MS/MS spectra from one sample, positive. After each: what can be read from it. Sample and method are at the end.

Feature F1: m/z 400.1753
143.051;29%
223.147;12%
232.061;18% <C12H10NO4+ (loss of C10H16O2)>
251.150;13%
281.152;20%
289.180;12%
297.149;100% <C19H21O3+ (loss of C3H5NO3)>
326.177;15% <C20H24NO3+ (loss of C2H2O3)>
354.177;21%
372.180;30% <C21H26NO5+ (loss of CO)>
Which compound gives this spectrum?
Likely formula C22H25NO6 ([M+H]+, ion C22H26NO6+). (p = 0.80). RT 235 s.
Candidates for C22H25NO6 [M+H]+, with the chance of each: Cc1c(CC(=O)NCC(=O)O)c(=O)oc2cc3c(cc12)CCC1(CCCCC1)O3 (0.14); not listed (0.86)

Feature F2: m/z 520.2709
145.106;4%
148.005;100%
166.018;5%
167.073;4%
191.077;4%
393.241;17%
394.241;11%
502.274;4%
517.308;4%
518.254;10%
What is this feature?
The ion is C26H43NNaO6S+. This scan alone may not settle the call. RT 254 s.

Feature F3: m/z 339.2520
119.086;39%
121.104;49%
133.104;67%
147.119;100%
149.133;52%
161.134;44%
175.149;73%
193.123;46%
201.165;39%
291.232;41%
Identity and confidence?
Likely formula C20H34O4 ([M+H]+, ion C20H35O4+). RT 267 s.

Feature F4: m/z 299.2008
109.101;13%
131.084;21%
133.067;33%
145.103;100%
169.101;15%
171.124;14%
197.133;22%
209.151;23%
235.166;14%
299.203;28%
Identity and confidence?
The ion is C20H27O2+. This scan alone may not settle the call. Some main peaks are unassigned, so the spectrum may be mixed. RT 308 s.

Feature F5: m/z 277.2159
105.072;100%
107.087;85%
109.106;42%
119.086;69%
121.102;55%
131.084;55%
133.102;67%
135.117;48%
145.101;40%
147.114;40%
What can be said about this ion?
The ion is C18H29O2+. RT 316 s.

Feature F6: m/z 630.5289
221.157;4%
277.217;3%
282.279;23% <C18H36NO+>
283.278;4%
300.288;25%
301.211;2%
301.297;3%
318.300;100% <C18H40NO3+>
319.301;26%
335.210;3%
What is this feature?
A weak lead: Cer 36:1;O6, C36H71NO7, [M+H]+. (p = 0.77). RT 331 s.

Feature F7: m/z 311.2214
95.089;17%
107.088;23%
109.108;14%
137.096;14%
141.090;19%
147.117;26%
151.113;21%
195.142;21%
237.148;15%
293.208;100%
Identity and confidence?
Likely formula C18H30O4 ([M+H]+, ion C18H31O4+). RT 338 s.

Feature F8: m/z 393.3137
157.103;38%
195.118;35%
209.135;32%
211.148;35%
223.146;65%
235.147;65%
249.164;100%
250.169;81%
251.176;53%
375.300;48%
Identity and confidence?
Tentative formulas, best first: C26H42NaO+ (score 0.08, explains 79%). Small ions: 157.103 C12H13+. RT 394 s.

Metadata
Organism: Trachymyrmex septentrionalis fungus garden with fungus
Mass spectrometer: maXis
Extract: dichloromethane-methanol 2:1
Material: fungus garden
Strain: JKS1884
Method: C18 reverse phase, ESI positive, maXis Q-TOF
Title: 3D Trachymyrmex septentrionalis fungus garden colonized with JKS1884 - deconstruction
